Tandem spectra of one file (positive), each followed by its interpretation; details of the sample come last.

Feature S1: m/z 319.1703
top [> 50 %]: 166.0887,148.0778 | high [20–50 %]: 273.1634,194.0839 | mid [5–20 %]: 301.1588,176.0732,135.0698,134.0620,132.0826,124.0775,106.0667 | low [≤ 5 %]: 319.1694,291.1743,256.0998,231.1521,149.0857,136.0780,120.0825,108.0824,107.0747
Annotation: Precursor loses H2O to 301.1588, CH2O2 to 273.1634. No confident formula. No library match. Eluted at 279 s.

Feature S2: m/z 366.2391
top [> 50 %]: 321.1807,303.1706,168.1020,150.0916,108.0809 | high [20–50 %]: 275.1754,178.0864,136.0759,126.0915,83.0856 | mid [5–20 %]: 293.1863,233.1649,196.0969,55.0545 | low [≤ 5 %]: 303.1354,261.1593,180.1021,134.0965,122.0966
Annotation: Precursor loses C2H7N to 321.1807, C3H9NO2 to 275.1754. Formula candidates: C19H32N3O4+ (score 0.76, explains 98%). If right, neutral C19H31N3O4, [M+H]+. If C19H32N3O4+: fragment formulas: 321.1807 C17H25N2O4+, 303.1706 C17H23N2O3+, 293.1863 C16H25N2O3+, 275.1754 C16H23N2O2+, 233.1649 C14H21N2O+, 196.0969 C10H14NO3+, 180.1021 C10H14NO2+, 178.0864 C10H12NO2+, 168.1020 C9H14NO2+, 150.0916 C9H12NO+, 136.0759 C8H10NO+, 126.0915 C7H12NO+, 108.0809 C7H10N+, 83.0856 C6H11+, 55.0545 C4H7+. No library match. Eluted at 288 s.

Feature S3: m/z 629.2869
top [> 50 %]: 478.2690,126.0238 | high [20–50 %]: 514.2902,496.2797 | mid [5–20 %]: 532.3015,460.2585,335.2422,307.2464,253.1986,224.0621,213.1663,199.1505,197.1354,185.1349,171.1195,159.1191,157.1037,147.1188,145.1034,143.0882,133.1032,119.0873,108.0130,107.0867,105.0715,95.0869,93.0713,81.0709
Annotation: No confident formula. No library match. Eluted at 280 s.

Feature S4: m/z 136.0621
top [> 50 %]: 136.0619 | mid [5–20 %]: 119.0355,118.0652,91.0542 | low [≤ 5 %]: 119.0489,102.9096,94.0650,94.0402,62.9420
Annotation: Composition C5H6N5+; not identified further. Eluted at 287 s.

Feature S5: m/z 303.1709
top [> 50 %]: 180.1020 [C10H14NO2+] | high [20–50 %]: 124.0758 [C7H10NO+] | mid [5–20 %]: 303.1702 [C17H23N2O3+ (precursor)],257.1287 [C15H17N2O2+ (loss of C2H6O)],138.0917 [C8H12NO+],121.0887,120.0808 [C8H10N+],96.0808 [C6H10N+] | low [≤ 5 %]: 285.1229,229.1338 [C14H17N2O+ (loss of C3H6O2)],221.2404,162.0916,112.9131,110.0965
Annotation: Best ion formula, uncertain: C17H23N2O3+. (p = 0.53). Eluted at 285 s.

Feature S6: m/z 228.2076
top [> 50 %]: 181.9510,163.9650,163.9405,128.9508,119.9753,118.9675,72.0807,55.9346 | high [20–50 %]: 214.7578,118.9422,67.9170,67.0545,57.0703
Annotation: Composition C12H26N3O+; not identified further. This scan alone may not settle the call. Eluted at 298 s.

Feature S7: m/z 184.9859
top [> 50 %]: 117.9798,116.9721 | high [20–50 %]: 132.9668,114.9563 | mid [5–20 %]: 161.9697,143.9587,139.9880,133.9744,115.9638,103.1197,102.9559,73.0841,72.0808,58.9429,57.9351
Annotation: Likely inorganic or metal-containing ion. (p = 0.80). Eluted at 305 s.

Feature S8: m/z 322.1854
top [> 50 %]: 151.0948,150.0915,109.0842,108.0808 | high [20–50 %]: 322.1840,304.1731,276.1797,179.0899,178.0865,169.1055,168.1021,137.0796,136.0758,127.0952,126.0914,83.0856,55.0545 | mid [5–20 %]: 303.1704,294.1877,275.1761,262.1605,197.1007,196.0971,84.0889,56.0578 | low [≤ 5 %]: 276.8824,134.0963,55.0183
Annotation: Best ion formula, uncertain: C17H25N2O4+. What was isolated is the M+1 isotope of that ion. (p = 0.57). Eluted at 287 s.

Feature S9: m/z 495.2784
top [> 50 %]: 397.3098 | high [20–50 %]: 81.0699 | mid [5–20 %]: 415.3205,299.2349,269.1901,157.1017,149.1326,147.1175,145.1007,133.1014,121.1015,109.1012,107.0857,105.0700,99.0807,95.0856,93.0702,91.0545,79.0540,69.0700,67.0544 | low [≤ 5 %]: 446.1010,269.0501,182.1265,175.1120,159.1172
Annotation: Best ion formula, uncertain: C21H44NaO11+. Another ion of the same compound would help confirm this. Much of the strong signal is not assigned to this ion. Eluted at 294 s.

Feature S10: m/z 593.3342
top [> 50 %]: 593.3328 [C33H45N4O6+ (precursor)],344.1721 [C19H24N2O4+•] | high [20–50 %]: 343.1653 [C19H23N2O4+],285.1600 [C17H21N2O2+] | mid [5–20 %]: 469.2548,468.2483 [C26H34N3O5+],345.1718,283.1439 [C17H19N2O2+],271.1444 [C16H19N2O2+],270.1360,225.1392 [C15H17N2+],212.1311,211.1232 [C14H15N2+],164.0706 [C9H10NO2+],136.0758 [C8H10NO+] | low [≤ 5 %]: 269.1295 [C16H17N2O2+],226.1453,180.1021 [C10H14NO2+],165.0742,121.0887,120.0809,83.0856,55.0545
Annotation: C33H45N4O6+; most likely C33H44N4O6 as [M+H]+. No structure assigned. Likely class: Tetrapyrroles and derivatives. (p = 0.74). Eluted at 290 s.
Structure candidates for C33H44N4O6 [M+H]+, most likely first: CCC1=C(C)C(CC2=NC(=Cc3[nH]c(CC4NC(=O)C(C)C4CC)c(C)c3CCC(=O)O)C(CCC(=O)O)=C2C)NC1=O (in silico) (0.17); something else (0.83)

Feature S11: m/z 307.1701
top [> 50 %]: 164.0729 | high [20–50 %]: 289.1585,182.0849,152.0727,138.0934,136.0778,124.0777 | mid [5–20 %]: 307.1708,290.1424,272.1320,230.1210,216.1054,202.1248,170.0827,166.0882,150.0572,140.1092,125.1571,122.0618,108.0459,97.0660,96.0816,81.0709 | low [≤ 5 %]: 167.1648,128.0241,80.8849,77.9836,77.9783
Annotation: Precursor loses NH3 to 290.1424, H2O to 289.1585, H2O + NH3 to 272.1320. No confident formula. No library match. Eluted at 279 s.

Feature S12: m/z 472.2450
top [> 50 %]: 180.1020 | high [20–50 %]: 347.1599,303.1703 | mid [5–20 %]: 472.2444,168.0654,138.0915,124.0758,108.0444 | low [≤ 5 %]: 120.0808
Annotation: Formula candidates: C25H34N3O6+ (score 0.54, explains 100%). If right, neutral C25H33N3O6, [M+H]+. If C25H34N3O6+: assigned ions: 347.1599 C18H23N2O5+, 303.1703 C17H23N2O3+, 180.1020 C10H14NO2+, 168.0654 C8H10NO3+, 138.0915 C8H12NO+, 124.0758 C7H10NO+, 120.0808 C8H10N+, 108.0444 C6H6NO+. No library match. Eluted at 293 s.

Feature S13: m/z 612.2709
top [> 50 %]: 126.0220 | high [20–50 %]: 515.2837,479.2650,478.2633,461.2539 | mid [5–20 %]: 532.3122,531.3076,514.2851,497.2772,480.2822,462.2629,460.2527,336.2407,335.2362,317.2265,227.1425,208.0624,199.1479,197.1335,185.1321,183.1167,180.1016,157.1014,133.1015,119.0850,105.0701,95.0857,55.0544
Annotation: C26H47N2O10S2+; most likely C26H43NO10S2 as [M+NH4]+. No structure assigned. What was isolated is the M+1 isotope of that ion. (p = 0.75). Eluted at 295 s.

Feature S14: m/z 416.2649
top [> 50 %]: 363.2163 [C21H31O5+ (loss of 2 H2O + NH3)] | high [20–50 %]: 345.2054 [C21H29O4+ (loss of H9NO3)],299.2002 [C20H27O2+],281.1890 [C20H25O+] | mid [5–20 %]: 327.1956 [C21H27O3+ (loss of H11NO4)],309.1839,287.1635 [C18H23O3+],269.1529 [C18H21O2+],263.1801,253.1944 [C19H25+],251.1433,241.1593,225.1273 [C16H17O+],223.1483 [C17H19+],199.1493,197.1321 [C15H17+],195.1172 [C15H15+],183.1167 [C14H15+],159.1172 [C12H15+],157.1015 [C12H13+],145.1012 [C11H13+],143.0856 [C11H11+],139.0757 [C8H11O2+],133.1014 [C10H13+],119.0857 [C9H11+],107.0858 [C8H11+],95.0856 [C7H11+],81.0698 [C6H9+]
Annotation: C21H38NO7+; most likely C21H34O7 as [M+NH4]+. No structure assigned. (p = 0.83). Eluted at 287 s.

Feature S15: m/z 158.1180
top [> 50 %]: 112.1122 [C7H14N+ (loss of CH2O2)],56.0498 [C3H6N+] | high [20–50 %]: 102.0550 [C4H8NO2+ (loss of C4H8)],86.0965 [C5H12N+ (loss of C3H4O2)] | mid [5–20 %]: 158.1176 [C8H16NO2+ (precursor)],130.1226 [C7H16NO+ (loss of CO)],128.9510,72.9372,70.0652 [C4H8N+ (loss of C4H8O2)],69.0700 [C5H9+ (loss of C3H7NO2)],55.9347 | low [≤ 5 %]: 153.9559,146.9612,135.9454,130.0653,125.0027,95.0858,90.9477
Annotation: C8H16NO2+; most likely C8H15NO2 as [M+H]+. No structure assigned. (p = 0.85). Eluted at 288 s.
Structure candidates for C8H15NO2 [M+H]+, most likely first: 2-(ethenylamino)-4-methylpentanoic acid, C=CNC(CC(C)C)C(=O)O (0.13); 2-methyl-4-(2-methylpropyl)-1,3-oxazolidin-5-one, CC(C)CC1NC(C)OC1=O (0.04); something else (0.83)

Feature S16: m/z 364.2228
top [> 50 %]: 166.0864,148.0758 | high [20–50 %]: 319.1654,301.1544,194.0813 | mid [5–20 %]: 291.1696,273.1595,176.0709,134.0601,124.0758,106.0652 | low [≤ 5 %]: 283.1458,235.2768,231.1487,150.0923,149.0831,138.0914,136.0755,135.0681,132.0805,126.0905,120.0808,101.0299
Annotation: Precursor loses C2H7N to 319.1654, C3H9NO2 to 273.1595. Formula candidates: C19H30N3O4+ (score 0.51, explains 93%). If right, neutral C19H29N3O4, [M+H]+. If C19H30N3O4+: fragment formulas: 319.1654 C17H23N2O4+, 301.1544 C17H21N2O3+, 291.1696 C16H23N2O3+, 273.1595 C16H21N2O2+, 194.0813 C10H12NO3+, 176.0709 C10H10NO2+, 166.0864 C9H12NO2+, 148.0758 C9H10NO+, 134.0601 C8H8NO+, 124.0758 C7H10NO+, 120.0808 C8H10N+, 106.0652 C7H8N+. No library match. Eluted at 284 s.

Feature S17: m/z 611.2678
top [> 50 %]: 514.2838 [C26H44NO7S+ (loss of H3NO3S)],478.2620,335.2366,126.0221 [C2H8NO3S+] | high [20–50 %]: 496.2751 [C23H46NO6S2+],460.2514,317.2268,208.0641 [C7H14NO4S+] | mid [5–20 %]: 531.3071,353.2473,253.1587,235.1479,227.1441 [C16H19O+],225.1639 [C17H21+],209.1319,199.1484 [C15H19+],185.1328 [C14H17+],183.1166 [C14H15+],171.1164 [C13H15+],169.1009 [C13H13+],159.1176 [C12H15+],157.1011 [C12H13+],145.1012 [C11H13+],133.1014 [C10H13+],108.0114 [C2H6NO2S+],95.0854 [C7H11+],81.0697 [C6H9+],55.0545 [C4H7+]
Annotation: C26H47N2O10S2+; most likely C26H43NO10S2 as [M+NH4]+. No structure assigned. (p = 0.85). Eluted at 293 s.
Structure candidates for C26H43NO10S2 [M+NH4]+, most likely first: CC(CCC(=O)NCCS(=O)(=O)O)C1CCC2C3C(=O)CC4CC(OS(=O)(=O)O)CCC4(C)C3CC(O)C12C (in silico) (0.06); CC(CCC(=O)NCCS(=O)(=O)O)C1CCC2C3C(OS(=O)(=O)O)CC4CC(=O)CCC4(C)C3CC(O)C12C (in silico) (0.04); something else (0.90)

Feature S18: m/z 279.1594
top [> 50 %]: 149.0234 [C8H5O3+] | high [20–50 %]: 219.0572,201.0464 | mid [5–20 %]: 204.0433,173.0516,124.0871,108.0444,57.0703 [C4H9+] | low [≤ 5 %]: 187.1906,171.0345,121.0287,95.0855,92.0494
Annotation: [M+H]+ of C16H22O4; probably Dibutyl phthalate, CCCCOC(=O)c1ccccc1C(=O)OCCCC or a near isomer. Likely class: Benzene and substituted derivatives. (p = 0.76). Eluted at 305 s.
Structure candidates for C16H22O4 [M+H]+, most likely first: Dibutyl phthalate, CCCCOC(=O)c1ccccc1C(=O)OCCCC (0.76); Diisobutyl phthalate, CC(C)COC(=O)c1ccccc1C(=O)OCC(C)C (0.06); something else (0.18)

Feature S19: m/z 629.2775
top [> 50 %]: 478.2624,126.0220 [C2H8NO3S+] | high [20–50 %]: 514.2839,496.2723,197.1329 [C15H17+] | mid [5–20 %]: 532.2947 [C26H46NO8S+ (loss of H3NO3S)],335.2357,307.2419,253.1951 [C19H25+],213.1638 [C16H21+],211.1480 [C16H19+],199.1481 [C15H19+],185.1326 [C14H17+],180.1025 [C10H14NO2+],171.1168 [C13H15+],159.1171 [C12H15+],157.1012 [C12H13+],145.1016 [C11H13+],143.0854 [C11H11+],133.1012 [C10H13+],131.0857 [C10H11+],119.0856 [C9H11+],108.0112 [C2H6NO2S+],107.0856 [C8H11+],105.0700 [C8H9+],95.0858 [C7H11+],93.0699 [C7H9+],81.0699 [C6H9+]
Annotation: C26H49N2O11S2+; most likely C26H45NO11S2 as [M+NH4]+. No structure assigned. Likely class: Steroids and steroid derivatives. (p = 0.92). Eluted at 284 s.

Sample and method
Source: Mus musculus
Acquired on: Q Exactive
Title: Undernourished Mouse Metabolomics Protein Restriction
